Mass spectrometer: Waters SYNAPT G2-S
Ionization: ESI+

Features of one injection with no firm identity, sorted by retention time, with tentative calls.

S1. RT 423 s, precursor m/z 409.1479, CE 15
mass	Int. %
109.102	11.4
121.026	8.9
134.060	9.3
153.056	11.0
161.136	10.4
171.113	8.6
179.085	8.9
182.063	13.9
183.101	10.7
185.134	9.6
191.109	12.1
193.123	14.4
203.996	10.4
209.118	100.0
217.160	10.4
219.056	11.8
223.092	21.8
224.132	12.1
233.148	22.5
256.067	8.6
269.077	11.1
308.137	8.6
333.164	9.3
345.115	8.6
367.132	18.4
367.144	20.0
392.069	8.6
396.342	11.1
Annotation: Best ion formula, uncertain: C20H25O9+. This ion alone may not settle the call.

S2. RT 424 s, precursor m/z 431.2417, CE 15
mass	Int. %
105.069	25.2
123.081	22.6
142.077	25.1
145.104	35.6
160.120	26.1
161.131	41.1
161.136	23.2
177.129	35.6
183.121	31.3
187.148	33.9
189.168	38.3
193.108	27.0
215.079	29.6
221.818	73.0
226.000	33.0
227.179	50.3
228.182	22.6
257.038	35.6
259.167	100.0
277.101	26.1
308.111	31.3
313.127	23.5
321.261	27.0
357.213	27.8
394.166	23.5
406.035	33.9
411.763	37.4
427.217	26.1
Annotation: Best ion formula, uncertain: C25H35O6+. This scan alone may not settle the call. Much of the strong signal is not assigned to this ion.

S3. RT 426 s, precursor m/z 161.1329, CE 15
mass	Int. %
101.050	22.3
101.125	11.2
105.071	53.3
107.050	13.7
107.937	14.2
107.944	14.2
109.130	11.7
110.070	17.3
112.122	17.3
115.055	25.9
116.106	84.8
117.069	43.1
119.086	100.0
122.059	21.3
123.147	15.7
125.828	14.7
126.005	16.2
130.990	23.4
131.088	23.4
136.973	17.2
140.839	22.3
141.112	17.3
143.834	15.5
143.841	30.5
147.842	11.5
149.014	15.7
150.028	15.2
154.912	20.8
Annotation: Best ion formula, uncertain: C12H17+. Much of the strong signal is not assigned to this ion.

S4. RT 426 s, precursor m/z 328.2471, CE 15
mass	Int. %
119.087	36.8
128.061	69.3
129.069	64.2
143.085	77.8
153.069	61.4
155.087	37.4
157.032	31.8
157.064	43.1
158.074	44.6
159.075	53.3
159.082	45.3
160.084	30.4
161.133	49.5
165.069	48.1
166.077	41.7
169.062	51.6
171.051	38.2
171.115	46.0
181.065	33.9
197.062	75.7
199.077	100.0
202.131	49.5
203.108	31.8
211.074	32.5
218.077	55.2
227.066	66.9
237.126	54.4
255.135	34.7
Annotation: Best ion formula, uncertain: C18H34NO4+. This scan alone may not settle the call. Much of the strong signal is not assigned to this ion. The spectrum may be mixed.

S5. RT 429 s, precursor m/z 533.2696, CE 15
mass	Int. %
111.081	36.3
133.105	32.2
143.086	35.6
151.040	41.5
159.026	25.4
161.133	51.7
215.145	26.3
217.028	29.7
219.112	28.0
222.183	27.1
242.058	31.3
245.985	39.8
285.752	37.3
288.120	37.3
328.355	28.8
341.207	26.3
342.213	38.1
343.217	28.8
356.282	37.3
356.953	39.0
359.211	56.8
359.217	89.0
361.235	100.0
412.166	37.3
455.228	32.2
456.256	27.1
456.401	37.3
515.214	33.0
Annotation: C27H42NaO9+; most likely C27H42O9 as [M+Na]+. No structure assigned. Likely class: Steroids and steroid derivatives. This scan alone may not settle the call.
Fragment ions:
111.081: C7H11O+
143.086: C11H11+
151.040: C8H7O3+
159.026: C4H8NaO5+
161.133: C12H17+
215.145: C15H19O+
341.207: C20H30NaO3+
359.217: C20H32NaO4+
Ranked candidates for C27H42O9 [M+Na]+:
17alpha-hydroxypregnanolone glucuronide, CC(=O)C1(O)CCC2C3CCC4CC(OC5OC(C(=O)O)C(O)C(O)C5O)CCC4(C)C3CCC21C (6%)
CC12CCC(O)CC1CCC1C2CCC2(C)C(C(=O)COC3OC(C(=O)O)C(O)C(O)C3O)CCC12 (5%)
none of these (89%)

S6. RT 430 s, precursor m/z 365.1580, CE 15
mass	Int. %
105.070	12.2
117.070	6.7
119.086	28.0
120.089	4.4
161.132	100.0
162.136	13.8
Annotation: C19H25O7+; most likely C19H24O7 as [M+H]+. No structure assigned.
Fragment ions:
105.070: C8H9+
117.070: C9H9+
119.086: C9H11+
161.132: C12H17+
Ranked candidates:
CC(C)Cc1ccc(C(C)C(=O)OCC(O)C2OC(=O)C(O)=C2O)cc1 as [M+H]+ (25%)
CC(C)Cc1ccc(C(C)C(=O)OC2OC(C(=O)O)C(O)C(O)C2O)cc1 as [M+H-H2O]+ (18%)
CC(C)Cc1ccc(C(C)C(=O)OC2C(=O)C(=O)OC2C(O)CO)cc1 as [M+H]+ (7%)
none of these (50%)

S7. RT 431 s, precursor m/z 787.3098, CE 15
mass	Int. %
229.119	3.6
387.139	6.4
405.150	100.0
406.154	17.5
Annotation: Best ion formula, uncertain: C38H52NaO16+.

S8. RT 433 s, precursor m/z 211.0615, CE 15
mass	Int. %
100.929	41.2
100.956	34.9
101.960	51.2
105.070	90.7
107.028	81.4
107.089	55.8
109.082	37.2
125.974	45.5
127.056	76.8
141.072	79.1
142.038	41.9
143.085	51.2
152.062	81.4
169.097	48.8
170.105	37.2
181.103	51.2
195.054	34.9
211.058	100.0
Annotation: Reads as multiply charged ion. This ion alone may not settle the call.

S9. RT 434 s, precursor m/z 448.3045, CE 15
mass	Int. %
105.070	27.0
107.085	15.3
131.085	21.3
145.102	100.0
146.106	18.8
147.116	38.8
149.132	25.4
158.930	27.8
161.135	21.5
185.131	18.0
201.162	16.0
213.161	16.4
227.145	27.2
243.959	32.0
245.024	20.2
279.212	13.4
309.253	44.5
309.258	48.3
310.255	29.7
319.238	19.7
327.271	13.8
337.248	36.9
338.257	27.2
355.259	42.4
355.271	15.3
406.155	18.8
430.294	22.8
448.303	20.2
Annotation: Best ion formula, uncertain: C26H42NO5+.

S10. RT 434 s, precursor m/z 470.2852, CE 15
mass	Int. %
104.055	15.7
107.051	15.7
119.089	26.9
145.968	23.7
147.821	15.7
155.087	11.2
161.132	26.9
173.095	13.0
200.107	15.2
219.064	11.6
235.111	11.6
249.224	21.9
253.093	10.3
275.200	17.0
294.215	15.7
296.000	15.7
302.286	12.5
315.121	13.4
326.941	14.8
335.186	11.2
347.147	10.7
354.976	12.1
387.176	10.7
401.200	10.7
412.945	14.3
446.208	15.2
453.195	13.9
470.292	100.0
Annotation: Best ion formula, uncertain: C26H41NNaO5+. This scan alone may not settle the call.

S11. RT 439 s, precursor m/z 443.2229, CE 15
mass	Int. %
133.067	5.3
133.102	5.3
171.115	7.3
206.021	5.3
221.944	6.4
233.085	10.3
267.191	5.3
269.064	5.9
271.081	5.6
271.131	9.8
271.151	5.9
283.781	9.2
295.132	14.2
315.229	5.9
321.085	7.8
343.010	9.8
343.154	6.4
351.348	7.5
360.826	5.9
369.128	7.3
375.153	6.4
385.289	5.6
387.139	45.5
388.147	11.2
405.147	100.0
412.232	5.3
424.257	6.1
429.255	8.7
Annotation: Best ion formula, uncertain: C20H36NaO9+. This scan alone may not settle the call. Much of the strong signal is not assigned to this ion.

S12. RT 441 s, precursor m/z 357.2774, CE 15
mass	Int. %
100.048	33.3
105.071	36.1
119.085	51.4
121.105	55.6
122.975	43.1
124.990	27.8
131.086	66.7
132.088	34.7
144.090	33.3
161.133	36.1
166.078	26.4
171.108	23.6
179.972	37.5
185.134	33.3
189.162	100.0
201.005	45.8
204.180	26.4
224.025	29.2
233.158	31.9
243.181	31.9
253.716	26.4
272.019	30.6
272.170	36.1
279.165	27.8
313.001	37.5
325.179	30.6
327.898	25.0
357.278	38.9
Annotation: The ion is C24H37O2+. This scan alone may not settle the call. Much of the strong signal is not assigned to this ion.

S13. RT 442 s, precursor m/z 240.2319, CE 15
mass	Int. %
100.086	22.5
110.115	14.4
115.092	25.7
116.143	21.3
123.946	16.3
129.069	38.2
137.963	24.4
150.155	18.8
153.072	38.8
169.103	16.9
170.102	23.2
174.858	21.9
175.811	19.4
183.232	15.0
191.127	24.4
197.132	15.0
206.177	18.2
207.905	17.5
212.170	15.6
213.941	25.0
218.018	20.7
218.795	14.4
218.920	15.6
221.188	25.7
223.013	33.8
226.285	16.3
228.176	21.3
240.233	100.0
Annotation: The ion is C15H30NO+. This scan alone may not settle the call. Much of the strong signal is not assigned to this ion.

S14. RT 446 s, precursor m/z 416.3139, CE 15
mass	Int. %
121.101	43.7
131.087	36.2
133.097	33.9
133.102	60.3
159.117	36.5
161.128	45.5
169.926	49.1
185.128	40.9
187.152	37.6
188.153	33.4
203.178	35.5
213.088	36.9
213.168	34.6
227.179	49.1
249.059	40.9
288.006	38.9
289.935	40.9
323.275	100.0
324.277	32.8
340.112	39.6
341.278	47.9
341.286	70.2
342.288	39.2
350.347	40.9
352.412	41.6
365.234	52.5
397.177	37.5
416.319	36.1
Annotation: The ion is C26H42NO3+. This scan alone may not settle the call. Much of the strong signal is not assigned to this ion.

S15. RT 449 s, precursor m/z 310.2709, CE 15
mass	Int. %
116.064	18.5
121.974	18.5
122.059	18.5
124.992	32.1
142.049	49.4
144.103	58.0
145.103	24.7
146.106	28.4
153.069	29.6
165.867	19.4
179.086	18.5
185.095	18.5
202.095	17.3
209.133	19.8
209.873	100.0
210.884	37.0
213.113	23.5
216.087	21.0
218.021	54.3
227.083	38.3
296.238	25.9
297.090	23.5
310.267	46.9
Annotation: Best ion formula, uncertain: C17H37NNaO2+. This ion alone may not settle the call. Much of the strong signal is not assigned to this ion.

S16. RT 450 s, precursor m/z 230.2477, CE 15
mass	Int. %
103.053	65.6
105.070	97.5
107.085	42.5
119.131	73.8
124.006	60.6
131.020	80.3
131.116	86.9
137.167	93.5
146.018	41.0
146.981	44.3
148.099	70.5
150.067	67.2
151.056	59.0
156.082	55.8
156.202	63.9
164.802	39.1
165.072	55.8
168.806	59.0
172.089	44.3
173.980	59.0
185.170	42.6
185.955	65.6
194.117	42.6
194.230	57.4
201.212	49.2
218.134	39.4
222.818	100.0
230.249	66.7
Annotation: Best ion formula, uncertain: C14H32NO+. Much of the strong signal is not assigned to this ion.

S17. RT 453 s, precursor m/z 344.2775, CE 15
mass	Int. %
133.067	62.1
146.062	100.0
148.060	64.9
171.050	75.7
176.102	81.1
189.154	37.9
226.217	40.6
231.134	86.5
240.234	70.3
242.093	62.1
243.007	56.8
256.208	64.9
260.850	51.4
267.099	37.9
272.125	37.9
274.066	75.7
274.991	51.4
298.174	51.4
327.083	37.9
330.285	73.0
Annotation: Best ion formula, uncertain: C19H38NO4+. This scan alone may not settle the call. Much of the strong signal is not assigned to this ion.

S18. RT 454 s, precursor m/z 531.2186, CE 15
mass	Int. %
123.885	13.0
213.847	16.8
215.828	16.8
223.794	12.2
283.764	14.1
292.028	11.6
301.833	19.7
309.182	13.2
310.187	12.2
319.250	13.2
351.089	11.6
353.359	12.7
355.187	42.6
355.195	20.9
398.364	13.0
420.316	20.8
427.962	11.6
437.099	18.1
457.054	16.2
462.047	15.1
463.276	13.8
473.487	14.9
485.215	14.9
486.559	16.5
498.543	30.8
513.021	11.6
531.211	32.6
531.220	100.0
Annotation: Best ion formula, uncertain: C26H36NaO10+. This scan alone may not settle the call. Much of the strong signal is not assigned to this ion.

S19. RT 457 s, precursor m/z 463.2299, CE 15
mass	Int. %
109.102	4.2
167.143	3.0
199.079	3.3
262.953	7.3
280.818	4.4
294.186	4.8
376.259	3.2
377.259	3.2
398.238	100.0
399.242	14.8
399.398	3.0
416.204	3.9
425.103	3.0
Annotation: Best ion formula, uncertain: C25H35O8+. This scan alone may not settle the call. Much of the strong signal is not assigned to this ion.
